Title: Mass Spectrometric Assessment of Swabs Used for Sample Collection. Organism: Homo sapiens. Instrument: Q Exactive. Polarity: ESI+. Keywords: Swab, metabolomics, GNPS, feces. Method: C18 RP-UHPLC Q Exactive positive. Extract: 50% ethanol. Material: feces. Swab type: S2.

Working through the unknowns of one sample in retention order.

Scan(spectrum="F1", rt_sec=81, precursor_mz=155.1067, charge="1+", mass=np.array([99.044,97.065,155.107,113.964,95.086,72.938,71.050,95.049,109.065,127.039]), ab=np.array([100,95,87,52,43,34,31,28,26,25]), assignment=["C5H7O2+ (C4H8 lost)","C6H9O+ (C3H6O lost)","precursor","","C7H11+ (C2H4O2 lost)","","C4H7O+ (C5H8O lost)","C6H7O+ (C3H8O lost)","C7H9O+ (C2H6O lost)",""])
Ion C9H15O2+, likely [M+H]+ of C9H14O2; structure open.

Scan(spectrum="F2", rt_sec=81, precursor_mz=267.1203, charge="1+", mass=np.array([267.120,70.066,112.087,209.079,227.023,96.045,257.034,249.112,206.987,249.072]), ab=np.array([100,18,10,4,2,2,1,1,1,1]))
Candidate ion formulas, none certain: C10H15N6O3+, score 0.86. The first would be C10H14N6O3 as [M+H]+. If C10H15N6O3+: main product ions: 209.079 C7H9N6O2+, 112.087 C5H10N3+, 96.045 C5H6NO+, 70.066 C4H8N+. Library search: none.

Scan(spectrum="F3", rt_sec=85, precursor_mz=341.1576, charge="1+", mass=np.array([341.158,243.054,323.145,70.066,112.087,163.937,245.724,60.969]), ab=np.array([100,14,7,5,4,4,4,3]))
Small ions: 112.087 C5H10N3+, 70.066 C4H8N+. No formula scored well. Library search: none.

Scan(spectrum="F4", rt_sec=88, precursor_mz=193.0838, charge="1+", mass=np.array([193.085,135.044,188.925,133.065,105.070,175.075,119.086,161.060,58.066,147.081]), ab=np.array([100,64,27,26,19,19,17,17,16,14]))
Best ion formula, uncertain: C9H14NaO3+. This spectrum alone may not be enough to confirm it.

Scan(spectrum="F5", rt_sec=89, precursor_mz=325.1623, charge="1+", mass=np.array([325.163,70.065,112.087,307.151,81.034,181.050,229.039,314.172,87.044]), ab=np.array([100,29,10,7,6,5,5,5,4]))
Candidate ion formulas, none certain: C13H21N6O4+, score 0.79. The first would be C13H20N6O4 as [M+H]+. If C13H21N6O4+: main product ions: 307.151 C13H19N6O3+, 112.087 C5H10N3+, 87.044 C4H7O2+, 81.034 C5H5O+, 70.065 C4H8N+. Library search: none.

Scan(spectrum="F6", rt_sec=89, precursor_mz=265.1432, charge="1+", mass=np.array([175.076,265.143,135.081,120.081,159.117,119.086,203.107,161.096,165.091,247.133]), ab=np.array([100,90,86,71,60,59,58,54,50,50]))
Losses from the precursor: H2O to 247.133, C6H10O4 to 119.086. Small ions: 159.117 C12H15+, 135.081 C9H11O+, 120.081 C8H10N+, 119.086 C9H11+. No formula scored well. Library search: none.

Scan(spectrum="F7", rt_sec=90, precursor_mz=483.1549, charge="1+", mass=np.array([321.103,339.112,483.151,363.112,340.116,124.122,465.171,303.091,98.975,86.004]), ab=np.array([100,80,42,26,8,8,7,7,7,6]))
Losses from the precursor: C6H10O5 to 321.103. No formula scored well. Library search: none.

Scan(spectrum="F8", rt_sec=91, precursor_mz=246.1700, charge="1+", mass=np.array([160.076,201.129,87.044,156.081,95.049,105.070,150.969,147.081,159.081,123.081]), ab=np.array([100,40,40,32,31,31,29,28,28,26]), assignment=["","","C4H7O2+ (C8H17NO2 lost)","","C6H7O+ (C6H17NO3 lost)","C8H9+ (C4H15NO4 lost)","","C10H11O+ (C2H13NO3 lost)","","C8H11O+ (C4H13NO3 lost)"])
Best ion formula, uncertain: C12H24NO4+.

Scan(spectrum="F9", rt_sec=91, precursor_mz=247.1330, charge="1+", mass=np.array([247.134,156.081,160.076,229.123,105.070,201.128,95.049,157.102,119.086,69.034]), ab=np.array([100,43,43,40,39,35,35,35,32,29]), assignment=["precursor","","","C15H17O2+ (H2O lost)","C8H9+ (C7H10O3 lost)","C14H17O+ (CH2O2 lost)","C6H7O+ (C9H12O2 lost)","C12H13+ (C3H6O3 lost)","C9H11+ (C6H8O3 lost)","C4H5O+ (C11H14O2 lost)"])
Composition C15H19O3+; not identified further.

Scan(spectrum="F10", rt_sec=92, precursor_mz=194.1178, charge="1+", mass=np.array([194.118,135.044,58.066,188.925,135.080,170.914,119.086,107.049,175.076,107.086]), ab=np.array([100,68,20,11,6,4,4,4,4,4]), assignment=["precursor","C8H7O2+ (C3H9N lost)","C3H8N+ (C8H8O2 lost)","","C9H11O+ (C2H5NO lost)","","C9H11+ (C2H5NO2 lost)","C7H7O+ (C4H9NO lost)","","C8H11+ (C3H5NO2 lost)"])
Tentatively (4-carboxyphenyl)methyl-trimethylazanium, C[N+](C)(C)Cc1ccc(C(=O)O)cc1 or a related isomer (C11H16NO2, [M]+).
Structure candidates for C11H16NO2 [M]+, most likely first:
- (4-carboxyphenyl)methyl-trimethylazanium, C[N+](C)(C)Cc1ccc(C(=O)O)cc1: 0.37
- (3-carboxyphenyl)methyl-trimethylazanium, C[N+](C)(C)Cc1cccc(C(=O)O)c1: 0.03
- something else: 0.60

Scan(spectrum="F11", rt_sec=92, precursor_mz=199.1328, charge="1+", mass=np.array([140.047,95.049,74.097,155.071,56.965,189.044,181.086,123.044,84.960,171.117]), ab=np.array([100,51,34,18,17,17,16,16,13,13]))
Ion C11H19O3+, likely [M+H]+ of C11H18O3; structure open.

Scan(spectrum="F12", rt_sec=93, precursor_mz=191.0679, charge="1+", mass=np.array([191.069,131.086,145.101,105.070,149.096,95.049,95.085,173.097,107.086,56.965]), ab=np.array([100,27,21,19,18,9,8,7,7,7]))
Small ions: 107.086 C8H11+, 105.070 C8H9+, 95.085 C7H11+, 95.049 C6H7O+. No formula scored well. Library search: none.

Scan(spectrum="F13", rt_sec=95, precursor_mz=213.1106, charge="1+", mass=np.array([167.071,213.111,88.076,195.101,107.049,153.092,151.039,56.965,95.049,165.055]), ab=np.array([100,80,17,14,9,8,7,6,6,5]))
Losses from the precursor: H2O to 195.101. Small ions: 107.049 C7H7O+, 95.049 C6H7O+, 88.076 C4H10NO+. No formula scored well. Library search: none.

Scan(spectrum="F14", rt_sec=95, precursor_mz=328.2330, charge="1+", mass=np.array([89.060,283.176,133.086,177.113,227.024,195.123,239.150,70.066,284.178,87.045]), ab=np.array([100,76,67,24,6,3,3,2,2,2]), assignment=["C4H9O2+","C12H27O7+ (C2H7N lost)","C6H13O3+ (C8H21NO4 lost)","C8H17O4+ (C6H17NO3 lost)","","","","","",""])
Tentatively CCOCCOCCOCCOCCOCCOCCO (C14H30O7, [M+NH4]+).
Structure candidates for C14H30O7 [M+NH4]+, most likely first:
- CCOCCOCCOCCOCCOCCOCCO: 0.63
- something else: 0.37

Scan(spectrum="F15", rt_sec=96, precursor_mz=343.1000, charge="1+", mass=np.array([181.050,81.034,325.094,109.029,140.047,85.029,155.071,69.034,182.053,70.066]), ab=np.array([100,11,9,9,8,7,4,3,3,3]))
Small ions: 109.029 C6H5O2+, 85.029 C4H5O2+, 81.034 C5H5O+. No formula scored well. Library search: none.

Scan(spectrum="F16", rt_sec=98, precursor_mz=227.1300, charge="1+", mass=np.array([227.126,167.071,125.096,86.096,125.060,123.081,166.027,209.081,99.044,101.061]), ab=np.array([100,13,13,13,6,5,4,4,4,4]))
Small ions: 125.096 C8H13O+, 125.060 C7H9O2+, 86.096 C5H12N+. No formula scored well. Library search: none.

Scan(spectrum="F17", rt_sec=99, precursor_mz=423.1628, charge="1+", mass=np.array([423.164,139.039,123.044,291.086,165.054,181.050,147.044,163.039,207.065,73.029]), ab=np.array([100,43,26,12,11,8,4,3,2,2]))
Small ions: 139.039 C7H7O3+, 123.044 C7H7O2+. No formula scored well. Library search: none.

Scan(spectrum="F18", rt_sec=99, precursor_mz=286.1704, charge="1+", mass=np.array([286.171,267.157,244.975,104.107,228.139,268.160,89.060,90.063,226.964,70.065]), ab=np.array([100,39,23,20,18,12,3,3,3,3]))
Small ions: 104.107 C5H14NO+, 70.065 C4H8N+. No formula scored well. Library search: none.

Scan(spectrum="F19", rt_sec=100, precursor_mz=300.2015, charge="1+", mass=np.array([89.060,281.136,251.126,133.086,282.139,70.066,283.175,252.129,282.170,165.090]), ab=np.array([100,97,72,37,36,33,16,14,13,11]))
Composition C12H30NO7+; not identified further.

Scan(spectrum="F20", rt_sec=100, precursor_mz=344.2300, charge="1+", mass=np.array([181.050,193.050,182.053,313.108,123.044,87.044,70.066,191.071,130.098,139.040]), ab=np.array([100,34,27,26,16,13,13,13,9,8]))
Small ions: 139.040 C7H7O3+, 130.098 C5H12N3O+, 123.044 C7H7O2+, 87.044 C4H7O2+, 70.066 C4H8N+. No formula scored well. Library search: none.

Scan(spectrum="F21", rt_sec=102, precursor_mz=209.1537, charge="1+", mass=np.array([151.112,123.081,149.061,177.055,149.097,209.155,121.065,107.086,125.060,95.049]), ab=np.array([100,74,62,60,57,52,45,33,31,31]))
Small ions: 151.112 C10H15O+, 149.097 C10H13O+, 125.060 C7H9O2+, 123.081 C8H11O+, 121.065 C8H9O+, 107.086 C8H11+, 95.049 C6H7O+. No formula scored well. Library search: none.

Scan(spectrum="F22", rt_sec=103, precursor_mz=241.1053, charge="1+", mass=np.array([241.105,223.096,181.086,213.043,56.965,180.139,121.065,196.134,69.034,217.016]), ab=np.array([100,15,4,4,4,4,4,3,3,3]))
Losses from the precursor: H2O to 223.096. Small ions: 69.034 C4H5O+. No formula scored well. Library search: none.

Scan(spectrum="F23", rt_sec=107, precursor_mz=367.1006, charge="1+", mass=np.array([367.100,185.042,205.048,212.143,349.125,274.725,81.034,57.977]), ab=np.array([100,31,26,6,5,5,4,4]), assignment=["precursor","C6H10NaO5+ (C9H10O4 lost)","C9H10NaO4+ (C6H10O5 lost)","","","","C5H5O+",""])
Best ion formula, uncertain: C15H20NaO9+.

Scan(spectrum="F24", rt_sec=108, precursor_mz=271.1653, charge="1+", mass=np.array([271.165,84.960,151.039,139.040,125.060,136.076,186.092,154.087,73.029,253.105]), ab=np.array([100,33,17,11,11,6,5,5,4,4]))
Small ions: 154.087 C8H12NO2+, 139.040 C7H7O3+, 136.076 C8H10NO+, 125.060 C7H9O2+, 73.029 C3H5O2+. No formula scored well. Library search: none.

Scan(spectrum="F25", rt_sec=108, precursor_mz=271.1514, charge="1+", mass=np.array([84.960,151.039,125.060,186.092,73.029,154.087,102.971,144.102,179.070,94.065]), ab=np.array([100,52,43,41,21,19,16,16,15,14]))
Small ions: 94.065 C6H8N+, 73.029 C3H5O2+. No formula scored well. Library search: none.

Scan(spectrum="F26", rt_sec=109, precursor_mz=213.0758, charge="1+", mass=np.array([155.070,163.039,140.047,107.049,167.070,135.044,153.091,123.044,213.077,195.065]), ab=np.array([100,93,93,60,29,29,20,17,16,14]), assignment=["C8H11O3+ (C2H2O2 lost)","C9H7O3+ (CH6O2 lost)","C7H8O3+•","C7H7O+ (C3H6O4 lost)","C9H11O3+ (CH2O2 lost)","C8H7O2+ methylenedioxybenzyl or methoxybenzoyl","","C7H7O2+ (C3H6O3 lost)","precursor","C10H11O4+ (H2O lost)"])
Likely Danielone, COc1cc(C(=O)CO)cc(OC)c1O (C10H12O5, [M+H]+).
Structure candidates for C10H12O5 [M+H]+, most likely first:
- Danielone, COc1cc(C(=O)CO)cc(OC)c1O: 0.74
- something else: 0.26

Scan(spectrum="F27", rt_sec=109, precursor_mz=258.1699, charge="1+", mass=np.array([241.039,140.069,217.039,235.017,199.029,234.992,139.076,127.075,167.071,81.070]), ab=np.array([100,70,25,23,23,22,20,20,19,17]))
Best ion formula, uncertain: C13H24NO4+.

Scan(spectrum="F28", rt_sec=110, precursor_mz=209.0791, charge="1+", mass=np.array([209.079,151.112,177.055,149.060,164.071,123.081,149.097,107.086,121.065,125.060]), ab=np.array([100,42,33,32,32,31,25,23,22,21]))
Small ions: 125.060 C7H9O2+, 123.081 C8H11O+, 107.086 C8H11+. No formula scored well. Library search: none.

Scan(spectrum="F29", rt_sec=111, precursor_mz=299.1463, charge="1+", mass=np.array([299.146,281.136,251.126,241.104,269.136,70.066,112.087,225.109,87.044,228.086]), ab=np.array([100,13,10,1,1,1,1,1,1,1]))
Losses from the precursor: H2O to 281.136, CH2O to 269.136. Candidate ion formulas, none certain: C11H19N6O4+, score 0.74. The first would be C11H18N6O4 as [M+H]+. If C11H19N6O4+: main product ions: 281.136 C11H17N6O3+, 269.136 C10H17N6O3+, 251.126 C10H15N6O2+, 241.104 C8H13N6O3+, 225.109 C8H13N6O2+, 112.087 C5H10N3+, 87.044 C4H7O2+, 70.066 C4H8N+. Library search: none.

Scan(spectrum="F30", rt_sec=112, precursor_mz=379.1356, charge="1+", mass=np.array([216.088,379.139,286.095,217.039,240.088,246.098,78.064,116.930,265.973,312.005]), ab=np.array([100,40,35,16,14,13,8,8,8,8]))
No formula scored well. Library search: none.

Scan(spectrum="F31", rt_sec=115, precursor_mz=317.1200, charge="1+", mass=np.array([317.121,259.116,165.055,219.788,123.043,123.851,89.048]), ab=np.array([100,34,3,2,2,2,2]), assignment=["precursor","C10H20NaO6+ (C2H2O2 lost)","C9H9O3+ (C3H13NaO5 lost)","","C7H7O2+ (C5H15NaO6 lost)","",""])
Best ion formula, uncertain: C12H22NaO8+.

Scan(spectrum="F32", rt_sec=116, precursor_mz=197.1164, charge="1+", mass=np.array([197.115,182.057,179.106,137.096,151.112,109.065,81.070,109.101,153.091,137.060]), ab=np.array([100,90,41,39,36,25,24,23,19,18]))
Losses from the precursor: H2O to 179.106, CH2O2 to 151.112, C2H4O2 to 137.096. Small ions: 109.101 C8H13+, 109.065 C7H9O+, 81.070 C6H9+. No formula scored well. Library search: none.

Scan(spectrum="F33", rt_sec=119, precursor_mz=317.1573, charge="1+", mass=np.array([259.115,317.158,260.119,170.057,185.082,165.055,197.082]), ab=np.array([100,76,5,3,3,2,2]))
Candidate ion formulas, none certain: C13H26NaO7+, score 0.40. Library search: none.

Scan(spectrum="F34", rt_sec=119, precursor_mz=395.1317, charge="1+", mass=np.array([395.132,232.071,185.043,236.092,140.014,185.081,239.072,129.076]), ab=np.array([100,29,9,8,7,7,7,6]), assignment=["precursor","C11H13NaO4+•","C6H10NaO5+","","","C9H13O4+","",""])
Likely Syringin, COc1cc(C=CCO)cc(OC)c1OC1OC(CO)C(O)C(O)C1O or a close isomer (C17H24O9, [M+Na]+).
Structure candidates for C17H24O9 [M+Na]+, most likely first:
- COc1cc(C=CCO)cc(CO)c1OC1OC(CO)C(O)C(O)C1O: 0.30
- Syringin, COc1cc(C=CCO)cc(OC)c1OC1OC(CO)C(O)C(O)C1O: 0.13
- COc1ccc(C=CCO)c(OC)c1OC1OC(CO)C(O)C(O)C1O: 0.06
- something else: 0.51
